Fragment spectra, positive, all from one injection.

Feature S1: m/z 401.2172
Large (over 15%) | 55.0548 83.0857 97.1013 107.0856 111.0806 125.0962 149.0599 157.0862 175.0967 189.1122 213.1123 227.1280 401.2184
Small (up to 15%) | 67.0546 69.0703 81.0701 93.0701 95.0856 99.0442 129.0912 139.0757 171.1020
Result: Fragments: 189.1122 C9H17O4+, 175.0967 C8H15O4+, 125.0962 C8H13O+, 111.0806 C7H11O+, 97.1013 C7H13+, 83.0857 C6H11+. Tentative composition C20H33O8+. Estimated probability 0.70. tR 175 s.

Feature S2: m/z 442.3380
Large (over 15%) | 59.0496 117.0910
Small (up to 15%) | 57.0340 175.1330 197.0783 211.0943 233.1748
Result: Fragment formulas: 175.1330 C9H19O3+, 117.0910 C6H13O2+, 59.0496 C3H7O+. Likely PPG (7), CC(O)COC(C)COC(C)COC(C)COC(C)COC(C)COC(C)CO (C21H44O8, [M+NH4]+). Likely class: Organooxygen compounds. Estimated probability 0.86. tR 174 s.
Chance of each structure for C21H44O8 [M+NH4]+: PPG (7), CC(O)COC(C)COC(C)COC(C)COC(C)COC(C)COC(C)CO (86%); CC(O)COCC(C)OCC(C)OCC(C)OCC(C)OCC(C)OCC(C)O (3%); none of these (11%)

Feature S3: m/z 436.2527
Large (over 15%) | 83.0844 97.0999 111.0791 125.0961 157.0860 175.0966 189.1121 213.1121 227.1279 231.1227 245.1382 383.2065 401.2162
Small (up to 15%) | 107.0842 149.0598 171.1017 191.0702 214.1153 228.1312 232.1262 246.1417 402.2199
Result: Losses from the precursor: H2O + NH3 to 401.2162. Peaks explained: 401.2162 C20H33O8+, 245.1382 C12H21O5+, 231.1227 C11H19O5+, 227.1279 C12H19O4+, 213.1121 C11H17O4+, 189.1121 C9H17O4+. Tentative composition C20H38NO9+. tR 174 s.

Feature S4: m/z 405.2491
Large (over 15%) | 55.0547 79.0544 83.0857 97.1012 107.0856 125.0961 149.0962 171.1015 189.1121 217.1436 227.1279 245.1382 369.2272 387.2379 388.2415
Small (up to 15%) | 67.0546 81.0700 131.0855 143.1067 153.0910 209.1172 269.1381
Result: Losses from the precursor: H2O to 387.2379, 2 H2O to 369.2272. Fragments: 387.2379 C20H35O7+, 245.1382 C12H21O5+, 189.1121 C9H17O4+, 149.0962 C10H13O+, 125.0961 C8H13O+, 97.1012 C7H13+. Tentative composition C20H37O8+. tR 178 s.

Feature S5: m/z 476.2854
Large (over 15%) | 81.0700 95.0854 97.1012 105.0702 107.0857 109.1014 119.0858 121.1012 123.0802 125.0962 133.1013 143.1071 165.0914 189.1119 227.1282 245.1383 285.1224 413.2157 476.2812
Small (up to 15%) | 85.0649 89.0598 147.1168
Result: Tentative composition C23H42NO9+. A better scan would help confirm this. Estimated probability 0.76. tR 177 s.

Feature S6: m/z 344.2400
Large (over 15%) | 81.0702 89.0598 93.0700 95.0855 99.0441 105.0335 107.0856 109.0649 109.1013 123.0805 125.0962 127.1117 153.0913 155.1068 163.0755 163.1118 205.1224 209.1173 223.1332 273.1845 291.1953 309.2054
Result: Small ions: 109.1013 C8H13+, 107.0856 C8H11+, 95.0855 C7H11+, 93.0700 C7H9+, 89.0598 C4H9O2+, 81.0702 C6H9+. No confident formula. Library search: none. tR 177 s.

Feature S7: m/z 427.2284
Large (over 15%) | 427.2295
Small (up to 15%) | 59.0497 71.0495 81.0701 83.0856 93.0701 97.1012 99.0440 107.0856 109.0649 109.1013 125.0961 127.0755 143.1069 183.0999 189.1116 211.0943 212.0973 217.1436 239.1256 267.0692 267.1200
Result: Peaks explained: 211.0943 C9H16NaO4+, 59.0497 C3H7O+. Tentative composition C20H36NaO8+. tR 178 s.

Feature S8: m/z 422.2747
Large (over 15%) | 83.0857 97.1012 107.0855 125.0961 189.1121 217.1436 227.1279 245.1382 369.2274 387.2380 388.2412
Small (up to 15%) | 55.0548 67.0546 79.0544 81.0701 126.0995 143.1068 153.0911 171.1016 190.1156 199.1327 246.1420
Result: Losses from the precursor: H2O + NH3 to 387.2380. Peaks explained: 387.2380 C20H35O7+, 125.0961 C8H13O+. Tentative composition C20H40NO8+. tR 179 s.

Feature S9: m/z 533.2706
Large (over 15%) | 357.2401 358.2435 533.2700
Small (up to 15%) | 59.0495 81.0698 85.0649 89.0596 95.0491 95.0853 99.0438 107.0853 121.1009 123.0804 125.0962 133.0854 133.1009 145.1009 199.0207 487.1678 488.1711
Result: Losses from the precursor: C6H8O6 to 357.2401. Main product ions: 199.0207 C6H8NaO6+, 125.0962 C8H13O+. Tentative composition C27H42NaO9+. Estimated probability 0.59. tR 175 s.

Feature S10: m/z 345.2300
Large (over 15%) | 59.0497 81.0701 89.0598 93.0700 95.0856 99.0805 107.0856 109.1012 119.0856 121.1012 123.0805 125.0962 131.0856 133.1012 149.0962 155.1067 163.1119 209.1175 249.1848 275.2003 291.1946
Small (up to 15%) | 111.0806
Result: Small ions: 131.0856 C10H11+, 121.1012 C9H13+, 107.0856 C8H11+, 95.0856 C7H11+, 93.0700 C7H9+, 89.0598 C4H9O2+, 81.0701 C6H9+, 59.0497 C3H7O+. No confident formula. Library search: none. tR 173 s.

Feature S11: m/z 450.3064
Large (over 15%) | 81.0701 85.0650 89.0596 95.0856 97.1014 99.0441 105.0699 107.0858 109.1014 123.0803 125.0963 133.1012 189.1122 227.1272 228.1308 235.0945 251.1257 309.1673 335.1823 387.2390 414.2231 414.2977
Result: Tentative composition C22H44NO8+. Another ion of the same compound would help confirm this. Estimated probability 0.54. tR 179 s.

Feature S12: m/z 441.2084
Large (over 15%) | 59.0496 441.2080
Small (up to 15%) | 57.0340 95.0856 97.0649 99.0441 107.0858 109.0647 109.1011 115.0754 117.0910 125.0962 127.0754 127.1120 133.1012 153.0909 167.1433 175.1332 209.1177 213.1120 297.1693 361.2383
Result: C20H34NaO9+; most likely C20H34O9 as [M+Na]+. No structure assigned. A better scan would help confirm this. Estimated probability 0.91. tR 178 s.

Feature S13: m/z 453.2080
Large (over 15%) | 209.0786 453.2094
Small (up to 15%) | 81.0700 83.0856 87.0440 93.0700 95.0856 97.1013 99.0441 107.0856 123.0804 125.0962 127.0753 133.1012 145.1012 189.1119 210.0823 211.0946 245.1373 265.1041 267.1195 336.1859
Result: Fragment formulas: 265.1041 C12H18NaO5+, 209.0786 C9H14NaO4+, 125.0962 C8H13O+, 123.0804 C8H11O+. C21H34NaO9+; most likely C21H34O9 as [M+Na]+. No structure assigned. Estimated probability 0.88. tR 176 s.

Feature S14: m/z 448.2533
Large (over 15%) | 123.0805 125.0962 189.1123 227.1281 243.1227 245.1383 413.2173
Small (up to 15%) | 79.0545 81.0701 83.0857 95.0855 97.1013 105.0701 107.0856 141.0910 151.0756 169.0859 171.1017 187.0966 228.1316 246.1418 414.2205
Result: Losses from the precursor: H2O + NH3 to 413.2173. Assigned ions: 413.2173 C21H33O8+, 227.1281 C12H19O4+. Tentative composition C21H38NO9+. tR 176 s.

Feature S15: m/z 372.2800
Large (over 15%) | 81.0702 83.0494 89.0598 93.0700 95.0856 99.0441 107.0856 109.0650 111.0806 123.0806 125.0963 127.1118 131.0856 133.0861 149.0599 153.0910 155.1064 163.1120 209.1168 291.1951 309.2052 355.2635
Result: Small ions: 131.0856 C10H11+, 107.0856 C8H11+, 95.0856 C7H11+, 93.0700 C7H9+, 89.0598 C4H9O2+, 81.0702 C6H9+. No confident formula. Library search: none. tR 173 s.

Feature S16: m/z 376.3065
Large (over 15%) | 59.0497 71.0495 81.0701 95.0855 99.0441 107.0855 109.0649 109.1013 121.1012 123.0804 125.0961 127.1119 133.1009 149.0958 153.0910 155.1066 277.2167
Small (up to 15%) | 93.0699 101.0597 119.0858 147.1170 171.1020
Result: Main product ions: 99.0441 C5H7O2+, 71.0495 C4H7O+, 59.0497 C3H7O+. C20H42NO5+; most likely C20H38O5 as [M+NH4]+. No structure assigned. Estimated probability 0.80. tR 179 s.

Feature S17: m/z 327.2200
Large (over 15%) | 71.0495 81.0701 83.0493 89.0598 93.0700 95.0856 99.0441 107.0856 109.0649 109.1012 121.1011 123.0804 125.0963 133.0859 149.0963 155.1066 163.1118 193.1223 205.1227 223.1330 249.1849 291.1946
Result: Small ions: 121.1011 C9H13+, 109.1012 C8H13+, 107.0856 C8H11+, 95.0856 C7H11+, 93.0700 C7H9+, 89.0598 C4H9O2+, 81.0701 C6H9+. No confident formula. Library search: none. tR 173 s.

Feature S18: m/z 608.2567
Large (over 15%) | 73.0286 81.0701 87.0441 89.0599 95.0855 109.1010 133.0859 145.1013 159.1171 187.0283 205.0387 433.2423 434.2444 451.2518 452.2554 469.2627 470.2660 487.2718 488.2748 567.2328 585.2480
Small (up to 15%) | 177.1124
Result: Small ions: 159.1171 C12H15+, 145.1013 C11H13+, 109.1010 C8H13+, 95.0855 C7H11+, 89.0599 C4H9O2+, 87.0441 C4H7O2+, 81.0701 C6H9+, 73.0286 C3H5O2+. No confident formula. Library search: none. tR 172 s.

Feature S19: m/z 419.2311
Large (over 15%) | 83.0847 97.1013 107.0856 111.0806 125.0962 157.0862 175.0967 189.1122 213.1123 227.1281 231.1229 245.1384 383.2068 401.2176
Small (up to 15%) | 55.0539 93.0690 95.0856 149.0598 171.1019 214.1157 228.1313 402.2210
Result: Fragments: 227.1281 C12H19O4+, 213.1123 C11H17O4+. Tentative composition C20H35O9+. tR 176 s.

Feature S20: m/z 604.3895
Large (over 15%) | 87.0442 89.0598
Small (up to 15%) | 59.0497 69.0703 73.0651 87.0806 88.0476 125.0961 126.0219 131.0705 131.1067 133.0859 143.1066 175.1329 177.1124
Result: C27H58NO13+; most likely C27H54O13 as [M+NH4]+. No structure assigned. A better scan would help confirm this. Estimated probability 0.86. tR 174 s.
Chance of each structure for C27H54O13 [M+NH4]+: CCC(C)C(=O)OCCOCCOCCOCCOCCOCCOCCOCCOCCOCCOCCO (19%); CC(C)CC(=O)OCCOCCOCCOCCOCCOCCOCCOCCOCCOCCOCCO (in silico) (5%); CCCCC(=O)OCCOCCOCCOCCOCCOCCOCCOCCOCCOCCOCCO (in silico) (4%); none of these (72%)

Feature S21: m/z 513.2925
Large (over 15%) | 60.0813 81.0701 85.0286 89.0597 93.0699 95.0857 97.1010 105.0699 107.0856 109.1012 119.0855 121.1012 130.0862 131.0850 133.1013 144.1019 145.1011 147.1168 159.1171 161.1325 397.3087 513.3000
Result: Small ions: 161.1325 C12H17+, 133.1013 C10H13+, 119.0855 C9H11+, 109.1012 C8H13+, 107.0856 C8H11+, 95.0857 C7H11+, 85.0286 C4H5O2+, 81.0701 C6H9+. No confident formula. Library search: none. tR 175 s.

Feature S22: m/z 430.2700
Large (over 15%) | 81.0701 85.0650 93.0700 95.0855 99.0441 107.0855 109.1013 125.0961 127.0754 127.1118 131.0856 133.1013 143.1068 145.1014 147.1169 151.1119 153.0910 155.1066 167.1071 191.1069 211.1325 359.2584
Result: Small ions: 145.1014 C11H13+, 133.1013 C10H13+, 131.0856 C10H11+, 109.1013 C8H13+, 107.0855 C8H11+, 95.0855 C7H11+, 93.0700 C7H9+, 81.0701 C6H9+. Formula candidates: C24H36N3O4+ (score 0.17, explains 100%). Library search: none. tR 173 s.

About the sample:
Species: Homo sapiens
Mass spectrometer: Q Exactive
Material: feces
Method: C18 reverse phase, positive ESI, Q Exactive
Extract: ethanol-water (9:1)
Time: day 7
